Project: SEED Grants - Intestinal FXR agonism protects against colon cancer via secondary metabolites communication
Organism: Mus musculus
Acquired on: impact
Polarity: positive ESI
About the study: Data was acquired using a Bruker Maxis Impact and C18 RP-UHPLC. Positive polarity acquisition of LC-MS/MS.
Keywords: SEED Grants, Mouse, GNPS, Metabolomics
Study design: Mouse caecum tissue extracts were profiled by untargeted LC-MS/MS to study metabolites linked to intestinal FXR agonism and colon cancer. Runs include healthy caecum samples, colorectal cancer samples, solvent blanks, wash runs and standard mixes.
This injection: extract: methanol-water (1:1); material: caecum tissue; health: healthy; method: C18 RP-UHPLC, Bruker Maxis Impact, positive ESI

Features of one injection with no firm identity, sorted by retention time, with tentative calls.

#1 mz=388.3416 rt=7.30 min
mz[95.0855]=79 C7H11+
mz[121.1010]=78 C9H13+
mz[148.9631]=64
mz[280.2988]=174 C19H38N+
mz[282.3152]=100 C19H40N+
mz[292.2988]=999 C20H38N+
mz[293.2965]=233
mz[298.3148]=72
mz[310.3104]=889 C20H40NO+
mz[311.3111]=222
mz[328.3190]=135
mz[334.3109]=114 C22H40NO+
mz[352.3254]=95
mz[370.3314]=82 C22H44NO3+
Call: Ion formula C22H46NO4+; adduct and structure open. This scan alone may not settle the call. Confidence 0.92.

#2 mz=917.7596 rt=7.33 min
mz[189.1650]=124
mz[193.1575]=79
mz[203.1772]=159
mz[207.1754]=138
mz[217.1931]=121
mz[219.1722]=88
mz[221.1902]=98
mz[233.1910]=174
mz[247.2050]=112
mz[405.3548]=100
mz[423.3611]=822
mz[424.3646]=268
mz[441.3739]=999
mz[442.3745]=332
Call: Ion formula C60H101O6+; adduct and structure open.

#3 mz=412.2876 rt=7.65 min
mz[79.0532]=69 C6H7+
mz[95.0504]=61
mz[95.0863]=149 C7H11+
mz[104.0536]=611 C4H10NS+
mz[109.0997]=75
mz[121.1049]=80
mz[133.0314]=999 C5H9O2S+
mz[134.0377]=111
mz[137.1315]=61 C10H17+
mz[150.0575]=755 C5H12NO2S+
mz[263.2394]=65
mz[318.2763]=101
mz[364.2816]=426
mz[365.2802]=194
Call: Probably FA 18:2 amide of methionine, C23H41NO3S, as [M+H]+. This scan alone may not settle the call. Confidence 0.71.

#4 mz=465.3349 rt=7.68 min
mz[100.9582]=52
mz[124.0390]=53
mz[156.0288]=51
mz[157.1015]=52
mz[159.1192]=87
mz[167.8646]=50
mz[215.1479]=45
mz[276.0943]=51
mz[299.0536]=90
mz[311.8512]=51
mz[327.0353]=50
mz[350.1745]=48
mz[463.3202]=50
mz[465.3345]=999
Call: Best ion formula, uncertain: C29H46NaO3+. This scan alone may not settle the call.

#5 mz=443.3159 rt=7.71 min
mz[107.0878]=128
mz[119.0853]=122 C9H11+
mz[123.0832]=110
mz[147.1172]=118 C11H15+
mz[149.1315]=196 C11H17+
mz[151.0747]=999 C9H11O2+
mz[161.1342]=153
mz[175.1475]=102 C13H19+
mz[187.1465]=120
mz[189.0882]=143
mz[189.1630]=217 C14H21+
mz[191.1077]=266
mz[205.1660]=107
mz[397.3452]=129
Call: Best ion formula, uncertain: C28H43O4+. Confidence 0.54.
Ranked candidates for C28H42O4 [M+H]+: atomaric acid, COc1cc(C)c(O)c(CC2(C)C(C)CCC3(C)C(CCC(=O)O)C(=C(C)C)CCC23)c1: 21%; something else: 79%

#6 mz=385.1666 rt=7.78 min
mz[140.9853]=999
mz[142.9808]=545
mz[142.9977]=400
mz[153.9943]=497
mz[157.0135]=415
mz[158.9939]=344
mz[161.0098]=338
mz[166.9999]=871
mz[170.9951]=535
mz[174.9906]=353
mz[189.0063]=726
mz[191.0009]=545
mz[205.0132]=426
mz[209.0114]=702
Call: Reads as metal adduct ion. Confidence 0.65.

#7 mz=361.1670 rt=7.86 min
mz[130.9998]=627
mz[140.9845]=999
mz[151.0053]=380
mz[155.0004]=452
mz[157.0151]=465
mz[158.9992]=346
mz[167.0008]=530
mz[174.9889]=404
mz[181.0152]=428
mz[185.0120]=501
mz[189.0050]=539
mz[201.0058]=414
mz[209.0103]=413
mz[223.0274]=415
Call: Reads as metal adduct ion. Confidence 0.82.

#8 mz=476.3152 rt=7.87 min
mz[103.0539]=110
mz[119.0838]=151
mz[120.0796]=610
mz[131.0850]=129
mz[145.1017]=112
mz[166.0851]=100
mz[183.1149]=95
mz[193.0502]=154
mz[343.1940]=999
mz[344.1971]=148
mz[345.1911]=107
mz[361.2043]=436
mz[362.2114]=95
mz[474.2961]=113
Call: Best ion formula, uncertain: C31H42NO3+.

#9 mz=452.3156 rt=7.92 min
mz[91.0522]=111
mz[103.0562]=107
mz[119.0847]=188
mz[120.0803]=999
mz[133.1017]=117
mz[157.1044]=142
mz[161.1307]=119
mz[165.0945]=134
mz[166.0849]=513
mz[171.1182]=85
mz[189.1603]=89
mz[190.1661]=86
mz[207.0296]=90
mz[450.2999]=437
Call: Tentatively the lipid FA 20:4 amide of phenylalanine (C29H41NO3, [M+H]+).

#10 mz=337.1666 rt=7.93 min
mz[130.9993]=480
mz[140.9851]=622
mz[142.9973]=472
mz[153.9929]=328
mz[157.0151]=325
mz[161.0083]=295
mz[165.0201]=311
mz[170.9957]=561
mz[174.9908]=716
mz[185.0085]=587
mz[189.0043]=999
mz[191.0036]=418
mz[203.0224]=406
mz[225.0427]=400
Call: Reads as metal adduct ion. Confidence 0.71.

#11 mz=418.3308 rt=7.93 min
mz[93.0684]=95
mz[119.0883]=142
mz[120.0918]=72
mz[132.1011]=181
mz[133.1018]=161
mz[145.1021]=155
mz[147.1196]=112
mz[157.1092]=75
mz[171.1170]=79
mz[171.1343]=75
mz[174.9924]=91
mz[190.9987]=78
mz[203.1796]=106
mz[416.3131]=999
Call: Best ion formula, uncertain: C26H44NO3+.

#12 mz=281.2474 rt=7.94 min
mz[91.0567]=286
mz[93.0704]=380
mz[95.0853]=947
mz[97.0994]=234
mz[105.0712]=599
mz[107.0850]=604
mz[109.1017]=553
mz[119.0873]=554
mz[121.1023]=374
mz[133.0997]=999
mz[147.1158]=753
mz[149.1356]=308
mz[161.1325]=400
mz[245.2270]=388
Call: Ion formula C18H33O2+; adduct and structure open. This scan alone may not settle the call.

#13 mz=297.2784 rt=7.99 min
mz[93.0705]=859 C7H9+
mz[95.0861]=712 C7H11+
mz[97.0651]=448 C6H9O+
mz[97.1024]=375
mz[107.0857]=760 C8H11+
mz[109.1005]=274 C8H13+
mz[111.0808]=266 C7H11O+
mz[121.1010]=999 C9H13+
mz[125.0978]=246
mz[135.1163]=954 C10H15+
mz[149.1315]=532 C11H17+
mz[163.1483]=266 C12H19+
mz[191.1765]=213
mz[247.2421]=313 C18H31+
Call: Likely formula C19H36O2 ([M+H]+, ion C19H37O2+). Class: Fatty Acyls. Confidence 0.82.

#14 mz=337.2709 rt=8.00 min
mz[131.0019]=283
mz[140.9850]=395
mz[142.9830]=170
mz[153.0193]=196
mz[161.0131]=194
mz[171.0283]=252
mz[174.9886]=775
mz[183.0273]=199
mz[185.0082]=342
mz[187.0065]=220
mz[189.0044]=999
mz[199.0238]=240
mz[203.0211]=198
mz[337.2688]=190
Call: Ion formula C19H38NaO3+; adduct and structure open. This ion alone may not settle the call. Some main peaks are unassigned, so the spectrum may be mixed.

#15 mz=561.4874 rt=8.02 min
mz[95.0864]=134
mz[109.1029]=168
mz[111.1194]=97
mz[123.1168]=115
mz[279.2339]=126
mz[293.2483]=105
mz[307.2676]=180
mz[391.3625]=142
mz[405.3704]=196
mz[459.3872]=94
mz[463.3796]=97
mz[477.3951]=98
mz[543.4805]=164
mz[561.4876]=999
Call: Best ion formula, uncertain: C36H65O4+. This scan alone may not settle the call.

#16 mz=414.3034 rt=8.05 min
mz[93.0724]=69
mz[96.0912]=53
mz[104.0528]=612 C4H10NS+
mz[121.1007]=85 C9H13+
mz[133.0319]=999 C5H9O2S+
mz[134.0343]=96
mz[135.1160]=116 C10H15+
mz[150.0592]=701
mz[298.1410]=52
mz[320.2968]=242
mz[321.2943]=78
mz[366.2988]=466 C22H40NO3+
mz[367.3047]=151
mz[412.2823]=69
Call: Probably FA 18:1 amide of methionine, C23H43NO3S, as [M+H]+. This scan alone may not settle the call. Confidence 0.71.

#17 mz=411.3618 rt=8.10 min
mz[109.1003]=805 C8H13+
mz[119.0867]=514
mz[121.1003]=640 C9H13+
mz[133.1011]=661 C10H13+
mz[135.1157]=539
mz[147.1166]=628 C11H15+
mz[159.1168]=461 C12H15+
mz[161.1316]=767 C12H17+
mz[175.1475]=610 C13H19+
mz[177.1636]=545 C13H21+
mz[189.1630]=871 C14H21+
mz[191.1811]=529
mz[201.1632]=500 C15H21+
mz[203.1801]=999 C15H23+
Call: Likely formula C29H46O ([M+H]+, ion C29H47O+). Confidence 0.82.
Ranked candidates for C29H46O [M+H]+: CC1(C)CCC2CCC3(C)C(=CCC4C5(C)CCC(=O)C(C)(C)C5CCC43C)C2C1: 29%; CC1CCC2(C)CCC3(C)C(=CCC4C5(C)CCC(=O)C(C)C5CCC43C)C2C1C: 3%; something else: 68%

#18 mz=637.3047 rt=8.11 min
mz[147.1159]=47 C11H15+
mz[239.0472]=62 C11H12O4P+
mz[337.0235]=356 C11H15O8P2+
mz[338.0266]=43
mz[393.0862]=420 C15H23O8P2+
mz[394.0896]=67
mz[469.1162]=80 C21H27O8P2+
mz[525.1802]=441 C25H35O8P2+
mz[526.1857]=67
mz[581.2429]=999 C29H43O8P2+
mz[582.2446]=284
mz[583.2520]=45
mz[637.3038]=261 C33H51O8P2+ precursor
Call: Best ion formula, uncertain: C33H51O8P2+. Confidence 0.58.
Ranked candidates for C33H50O8P2 [M+H]+: CC(C)(C)c1ccc(OP2(=O)OCC3(CO2)COP(=O)(Oc2ccc(C(C)(C)C)cc2C(C)(C)C)OC3)c(C(C)(C)C)c1: 47%; something else: 53%

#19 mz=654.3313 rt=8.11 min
mz[337.0228]=154 C11H15O8P2+
mz[393.0848]=167 C15H23O8P2+
mz[394.0915]=41
mz[525.1788]=256 C25H35O8P2+
mz[526.1846]=58
mz[581.2426]=999 C29H43O8P2+
mz[582.2460]=303
mz[583.2515]=59
mz[637.3041]=500 C33H51O8P2+
mz[638.3087]=169
Call: Best ion formula, uncertain: C33H54NO8P2+. The call may need more than this one scan. Confidence 0.63.
Ranked candidates for C33H50O8P2 [M+NH4]+: CC(C)(C)c1ccc(OP2(=O)OCC3(CO2)COP(=O)(Oc2ccc(C(C)(C)C)cc2C(C)(C)C)OC3)c(C(C)(C)C)c1: 30%; something else: 70%

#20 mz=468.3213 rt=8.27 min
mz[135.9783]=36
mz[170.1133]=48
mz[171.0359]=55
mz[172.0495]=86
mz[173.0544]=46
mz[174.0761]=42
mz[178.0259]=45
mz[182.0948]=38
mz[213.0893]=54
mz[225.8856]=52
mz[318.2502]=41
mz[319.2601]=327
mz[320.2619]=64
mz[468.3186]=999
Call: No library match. Tentative formulas, best first: C24H48NNaO4P+, score 0.09. Fragments with one fitting formula: 174.0761 C7H12NO4+.

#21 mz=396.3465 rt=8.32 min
mz[86.0959]=339 C5H12N+
mz[93.0799]=87
mz[97.1021]=112
mz[107.0881]=91
mz[109.1013]=91 C8H13+
mz[121.1030]=197
mz[132.1022]=999 C6H14NO2+
mz[133.1039]=133
mz[134.9935]=82
mz[197.2078]=84
mz[199.0258]=151
mz[200.0165]=81
mz[265.2524]=135 C18H33O+
mz[320.8057]=104
Call: Tentatively the lipid FA 18:1 amide of leucine (C24H45NO3, [M+H]+). Confidence 0.61.

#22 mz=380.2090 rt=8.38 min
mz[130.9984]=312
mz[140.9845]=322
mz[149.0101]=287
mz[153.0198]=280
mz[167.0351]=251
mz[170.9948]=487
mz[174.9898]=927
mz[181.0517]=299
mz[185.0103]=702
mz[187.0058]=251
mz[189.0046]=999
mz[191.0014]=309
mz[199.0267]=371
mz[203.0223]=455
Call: Reads as metal adduct ion. Confidence 0.60.

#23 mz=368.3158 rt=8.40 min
mz[94.0722]=75
mz[96.0414]=124
mz[110.0641]=203
mz[111.0443]=141 C6H7O2+
mz[111.0624]=117
mz[111.1179]=74
mz[112.0730]=73
mz[128.0704]=695 C6H10NO2+
mz[140.0695]=999 C7H10NO2+
mz[141.0727]=90
mz[240.2671]=130
mz[290.2906]=87
mz[350.3080]=191
mz[368.3150]=774 C22H42NO3+ precursor
Call: Best ion formula, uncertain: C22H42NO3+. This scan alone may not settle the call. Confidence 0.78.
Ranked candidates for C22H41NO3 [M+H]+: 3-O-acetylspectaline, CC(=O)CCCCCCCCCCCCC1CCC(OC(C)=O)C(C)N1: 11%; something else: 89%

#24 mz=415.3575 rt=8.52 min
mz[105.0707]=49 C8H9+
mz[123.0819]=54
mz[128.0674]=54
mz[130.9982]=64
mz[151.0761]=999 C9H11O2+
mz[152.0839]=72
mz[158.8700]=46
mz[163.1107]=50 C11H15O+
mz[165.0968]=46
mz[177.0920]=118
mz[178.0877]=41
mz[191.1059]=411 C12H15O2+
mz[205.1236]=111
mz[236.9097]=42
Call: Best ion formula, uncertain: C28H47O2+. This scan alone may not settle the call. Confidence 0.76.
Ranked candidates for C28H46O2 [M+H]+: CC(C)=CCCC(C)CCCC(C)CCCC1(C)CCc2cc(O)c(C)c(C)c2O1: 11%; CC(=CCCC1(C)CCc2cc(O)c(C)c(C)c2O1)CCCC(C)CCCC(C)C: 7%; CC(=CCCC(C)CCCC1(C)CCc2cc(O)c(C)c(C)c2O1)CCCC(C)C: 6%; CC(C)=CCCC(C)CCCC(C)CCCC1(C)CCc2c(C)c(O)cc(C)c2O1: 6%; CC(=CCCC(C)CCCC1(C)CCc2c(C)c(O)cc(C)c2O1)CCCC(C)C: 5%; something else: 65%

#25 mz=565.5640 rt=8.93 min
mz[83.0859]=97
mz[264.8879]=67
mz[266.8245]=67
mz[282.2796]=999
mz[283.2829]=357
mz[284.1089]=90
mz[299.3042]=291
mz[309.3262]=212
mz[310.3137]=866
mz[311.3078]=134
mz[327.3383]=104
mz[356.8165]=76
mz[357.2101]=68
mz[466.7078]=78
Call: Ion formula C36H73N2O2+; adduct and structure open. This scan alone may not settle the call.

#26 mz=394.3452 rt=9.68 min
mz[134.0954]=122 C9H12N+
mz[135.0997]=13
mz[251.1645]=15
mz[322.2536]=255 C23H32N+
mz[323.2565]=52
mz[324.2565]=13
mz[355.2545]=11
mz[394.3470]=999 C28H44N+ precursor
Call: [M+H]+ of C28H43N; probably DODPA, CC(C)(C)CC(C)(C)c1ccc(Nc2ccc(C(C)(C)CC(C)(C)C)cc2)cc1 or a near isomer. This scan alone may not settle the call. Confidence 0.73.
Ranked candidates for C28H43N [M+H]+: DODPA, CC(C)(C)CC(C)(C)c1ccc(Nc2ccc(C(C)(C)CC(C)(C)C)cc2)cc1: 43%; CCCCCC(C)(C)c1ccc(Nc2ccc(C(C)(C)CCCCC)cc2)cc1: 9%; something else: 48%

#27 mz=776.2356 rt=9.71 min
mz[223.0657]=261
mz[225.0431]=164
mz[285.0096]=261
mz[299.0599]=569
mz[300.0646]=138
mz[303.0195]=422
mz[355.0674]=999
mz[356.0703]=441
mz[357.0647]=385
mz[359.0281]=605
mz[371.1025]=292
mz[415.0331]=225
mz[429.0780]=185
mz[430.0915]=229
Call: Reads as siloxane background ion. Confidence 0.95.

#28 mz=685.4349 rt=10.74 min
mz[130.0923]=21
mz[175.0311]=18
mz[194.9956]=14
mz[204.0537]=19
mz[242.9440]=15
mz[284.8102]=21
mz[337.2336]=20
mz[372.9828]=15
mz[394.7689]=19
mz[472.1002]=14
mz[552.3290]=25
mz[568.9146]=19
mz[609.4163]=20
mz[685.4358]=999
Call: Best ion formula, uncertain: C42H63NaO4P+. This scan alone may not settle the call.

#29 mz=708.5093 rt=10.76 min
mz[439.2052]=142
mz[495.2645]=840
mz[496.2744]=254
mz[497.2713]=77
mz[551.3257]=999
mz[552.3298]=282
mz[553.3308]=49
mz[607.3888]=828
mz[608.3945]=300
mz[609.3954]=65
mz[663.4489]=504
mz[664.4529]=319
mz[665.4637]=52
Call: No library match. Tentative formulas, best first: C37H76NO7P2+, score 0.23.
